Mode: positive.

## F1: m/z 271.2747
240.232=1000 C15H30NO+ loss of CH5N;271.275=317 precursor;254.248=121 C16H32NO+ loss of NH3;183.175=21
Which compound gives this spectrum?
Tentatively N-[3-(methylamino)propyl]dodecanamide, CCCCCCCCCCCC(=O)NCCCNC or a related isomer (C16H34N2O, [M+H]+). Estimated probability 0.67. Eluted at 481 s.
Possible structures for C16H34N2O [M+H]+ (probability): N-[3-(methylamino)propyl]dodecanamide, CCCCCCCCCCCC(=O)NCCCNC, p=0.67; other, p=0.33

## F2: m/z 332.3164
332.316=1000 precursor;150.113=305 C6H16NO3+;132.102=136 C6H14NO2+;88.076=48 C4H10NO+;256.264=48 C16H34NO+ loss of C3H8O2;85.102=40 C6H13+;80.948=29;316.384=18;114.091=17 C6H12NO+;288.291=17 C17H38NO2+ loss of C2H4O;103.039=15 C4H7O3+;106.086=12;81.050=10;79.102=8;79.097=8;79.091=8;82.945=7;293.250=6;121.101=6
Which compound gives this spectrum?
Likely tris(2-hydroxyethyl)-tridecylazanium, CCCCCCCCCCCCC[N+](CCO)(CCO)CCO or a close isomer (C19H42NO3, [M]+). Class: Organonitrogen compounds. Estimated probability 0.71. Eluted at 483 s.
Possible structures for C19H42NO3 [M]+ (probability): tris(2-hydroxyethyl)-tridecylazanium, CCCCCCCCCCCCC[N+](CCO)(CCO)CCO, p=0.71; other, p=0.29

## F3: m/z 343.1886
243.100=1000 C8H20O6P+;98.984=938 H4O4P+;143.011=901 C2H8O5P+;101.096=461 C6H13O+;83.086=438 C6H11+;125.000=364 C2H6O4P+;80.948=326;199.073=241 C6H16O5P+;343.190=113 precursor;89.060=113 C4H9O2+;187.037=104 C4H12O6P+;90.977=97;169.026=81 C4H10O5P+;82.945=62;240.233=57;216.923=44;148.994=40;78.103=40;105.033=37
Best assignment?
Tentatively bis(2-butoxyethyl) 2-hydroxyethyl phosphate, CCCCOCCOP(=O)(OCCO)OCCOCCCC (C14H31O7P, [M+H]+). Estimated probability 0.63. Eluted at 484 s.
Possible structures for C14H31O7P [M+H]+ (probability): bis(2-butoxyethyl) 2-hydroxyethyl phosphate, CCCCOCCOP(=O)(OCCO)OCCOCCCC, p=0.63; CCCCOCCOCCOP(=O)(O)OCCOCCCC (in silico), p=0.05; other, p=0.32

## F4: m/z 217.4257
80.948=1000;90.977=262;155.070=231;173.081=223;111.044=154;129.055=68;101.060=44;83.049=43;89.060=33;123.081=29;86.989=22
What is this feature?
No annotation. Eluted at 487 s.

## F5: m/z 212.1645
141.139=1000;167.155=856;212.165=797 precursor;126.128=761 C8H16N+ loss of C4H6O2;96.081=688 C6H10N+;166.159=528 C11H20N+ loss of CH2O2;149.133=428 C11H17+ loss of CH5NO2;98.097=324 C6H12N+;83.086=275 C6H11+;91.891=258;93.070=198 C7H9+;194.154=190 C12H20NO+ loss of H2O;81.070=178 C6H9+;124.113=176 C8H14N+ loss of C4H8O2;100.112=171 C6H14N+;112.099=161;121.102=154 C9H13+ loss of C3H9NO2;107.085=152 C8H11+;184.170=130 C11H22NO+ loss of CO;97.076=125;167.144=116 C11H19O+ loss of CH3NO;89.060=110
What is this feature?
The ion is C12H22NO2+. Estimated probability 0.99. Eluted at 489 s.

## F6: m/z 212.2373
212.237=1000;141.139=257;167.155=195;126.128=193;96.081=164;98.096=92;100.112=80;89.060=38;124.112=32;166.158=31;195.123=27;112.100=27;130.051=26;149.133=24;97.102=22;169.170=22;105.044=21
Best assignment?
The ion is C14H30N+. Eluted at 490 s.

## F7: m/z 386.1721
386.173=1000 precursor;330.110=320 C17H20N3S2+ loss of C4H8;274.047=203 C13H12N3S2+;247.036=78 C12H11N2S2+;246.028=46 C12H10N2S2+•;214.056=40 C12H10N2S+•;230.010=20 C12H8NS2+;80.948=7
Identity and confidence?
Tentative composition C21H28N3S2+. Estimated probability 0.59. Eluted at 492 s.

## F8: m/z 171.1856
100.112=1000 C6H14N+ loss of C4H9N;142.147=225;171.186=110 precursor;113.107=65 C6H13N2+ loss of C4H10;86.097=33;89.071=29;128.144=27
Best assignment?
Ion C10H23N2+, likely [M+H]+ of C10H22N2; structure open. Estimated probability 0.87. Eluted at 496 s.
Possible structures for C10H22N2 [M+H]+ (probability): N,N,N',N'-tetraethylethene-1,2-diamine, CCN(C=CN(CC)CC)CC, p=0.17; other, p=0.83

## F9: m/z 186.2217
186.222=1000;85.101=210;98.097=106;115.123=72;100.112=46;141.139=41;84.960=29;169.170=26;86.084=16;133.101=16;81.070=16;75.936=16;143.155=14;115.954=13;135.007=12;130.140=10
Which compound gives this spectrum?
The ion is C12H28N+. Eluted at 499 s.

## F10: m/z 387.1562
387.156=1000 precursor;331.093=302 C17H19N2OS2+ loss of C4H8;275.031=237 C13H11N2OS2+;248.020=67 C12H10NOS2+;215.040=42 C12H9NOS+•;80.948=16;331.133=15;316.392=14;247.010=11;79.099=8;79.095=7
Identity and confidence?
Tentative composition C21H27N2OS2+. Estimated probability 0.54. Eluted at 499 s.

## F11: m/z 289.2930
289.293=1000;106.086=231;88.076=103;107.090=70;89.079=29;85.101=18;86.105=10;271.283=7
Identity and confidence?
By mass alone: 88.076 C4H10NO+, 85.101 C6H13+. Eluted at 500 s.

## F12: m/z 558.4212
117.091=1000 C6H13O2+;175.133=427 C9H19O3+;233.175=148 C12H25O4+;115.075=146 C6H11O2+;101.096=43 C6H13O+;291.217=43 C15H31O5+;99.081=37;97.065=28;251.186=24;367.271=22;309.227=21
Annotation?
Tentatively PPG (9), CC(O)COC(C)COC(C)COC(C)COC(C)COC(C)COC(C)COC(C)COC(C)CO (C27H56O10, [M+NH4]+). Class: Organooxygen compounds. Estimated probability 0.67. Eluted at 501 s.
Possible structures for C27H56O10 [M+NH4]+ (probability): PPG (9), CC(O)COC(C)COC(C)COC(C)COC(C)COC(C)COC(C)COC(C)COC(C)CO, p=0.67; other, p=0.33

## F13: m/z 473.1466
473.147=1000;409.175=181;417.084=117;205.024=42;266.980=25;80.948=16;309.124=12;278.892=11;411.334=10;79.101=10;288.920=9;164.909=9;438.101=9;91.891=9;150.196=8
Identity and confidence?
Losses from the precursor: C4H8 to 417.084. Formula candidates: C19H32NaO8P2+ 0.14. Eluted at 502 s.

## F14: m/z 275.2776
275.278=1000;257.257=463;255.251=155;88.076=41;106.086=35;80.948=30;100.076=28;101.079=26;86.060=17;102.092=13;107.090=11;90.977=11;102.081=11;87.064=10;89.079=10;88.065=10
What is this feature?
No confident match or formula. Eluted at 504 s.

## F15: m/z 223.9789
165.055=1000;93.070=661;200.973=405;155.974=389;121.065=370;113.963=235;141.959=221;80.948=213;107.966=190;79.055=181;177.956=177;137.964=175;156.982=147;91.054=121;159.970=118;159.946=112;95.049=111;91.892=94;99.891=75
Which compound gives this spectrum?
Reads as inorganic or metal-containing ion. Estimated probability 0.65. Eluted at 505 s.

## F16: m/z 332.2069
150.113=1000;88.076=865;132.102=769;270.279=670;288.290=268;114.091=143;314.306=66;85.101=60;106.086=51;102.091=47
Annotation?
Formula candidates: C16H30NO6+ 0.59. Under C16H30NO6+: fragments: 150.113 C6H16NO3+, 132.102 C6H14NO2+, 114.091 C6H12NO+, 106.086 C4H12NO2+, 102.091 C5H12NO+, 88.076 C4H10NO+, 85.101 C6H13+. Eluted at 514 s.

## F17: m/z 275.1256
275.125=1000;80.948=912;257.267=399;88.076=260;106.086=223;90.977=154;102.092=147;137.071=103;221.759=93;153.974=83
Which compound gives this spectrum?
By mass alone: 137.071 C7H9N2O+, 106.086 C4H12NO2+, 102.092 C5H12NO+, 88.076 C4H10NO+. Eluted at 515 s.

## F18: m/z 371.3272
242.248=1000 C15H32NO+;371.327=398 precursor;88.076=329 C4H10NO+;341.209=33
What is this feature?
Tentative composition C21H43N2O3+. Estimated probability 0.90. Eluted at 517 s.

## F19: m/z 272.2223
254.212=1000 C15H28NO2+ loss of H2O;254.248=302;208.206=188 C14H26N+ loss of CH2O2 + H2O;236.201=112 C15H26NO+ loss of 2 H2O;95.086=92 C7H11+;109.101=82 C8H13+;191.180=72 C14H23+ loss of CH7NO3;135.117=72 C10H15+;152.144=62 C10H18N+;81.070=61 C6H9+;121.101=59 C9H13+;138.128=50 C9H16N+;100.076=49 C5H10NO+;209.190=42 C14H25O+ loss of CH5NO2;226.217=42 C14H28NO+ loss of CH2O2;83.086=38;97.101=36;124.112=32;166.159=32;218.191=31;107.086=29;149.132=29
Best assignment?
Tentatively Gly-C13:0, CCCCCCCCCCCCC(=O)NCC(=O)O or a related isomer (C15H29NO3, [M+H]+). Estimated probability 0.54. Eluted at 518 s.

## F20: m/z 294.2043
171.138=1000 C10H19O2+;140.107=231 C8H14NO+;294.203=114 precursor;221.118=42;114.091=40 C6H12NO+;80.948=36;97.101=24
What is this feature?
Tentatively Gly-C13:0, CCCCCCCCCCCCC(=O)NCC(=O)O or a related isomer (C15H29NO3, [M+Na]+). This ion alone may not settle the call. Estimated probability 0.50. Eluted at 519 s.

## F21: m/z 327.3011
327.301=1000 precursor;133.101=728 C10H13+;198.222=582 C13H28N+;130.086=348 C6H12NO2+;88.076=284 C4H10NO+;80.948=139;213.142=89;91.054=88 C7H7+;98.984=73;142.086=62 C7H12NO2+;316.368=52;82.945=36;79.074=28;316.326=27;96.088=20
What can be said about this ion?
Tentative composition C19H39N2O2+. Estimated probability 0.51. Eluted at 519 s.

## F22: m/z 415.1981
149.071=1000 C8H9N2O+;195.113=971 C10H15N2O2+;167.082=145 C8H11N2O2+;123.092=56 C7H11N2+;106.065=25
Identity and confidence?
Ion C21H27N4O5+, likely [M+H]+ of C21H26N4O5; structure open. Estimated probability 0.97. Eluted at 524 s.
Possible structures for C21H26N4O5 [M+H]+ (probability): CCOC(=O)Nc1cc(NC(=O)Nc2ccc(C)c(NC(=O)OCC)c2)ccc1C, p=0.11; CCOC(=O)Nc1ccc(C)c(NC(=O)Nc2cc(NC(=O)OCC)ccc2C)c1, p=0.05; other, p=0.84

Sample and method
Species: Pseudo-nitzschia cuspidata
Mass spectrometer: Q Exactive
Method: Q Exactive
Treatment: jasmonic acid
Dataset: 220420 PcuspJA EnvMetabOrbi
Tags: Ocean
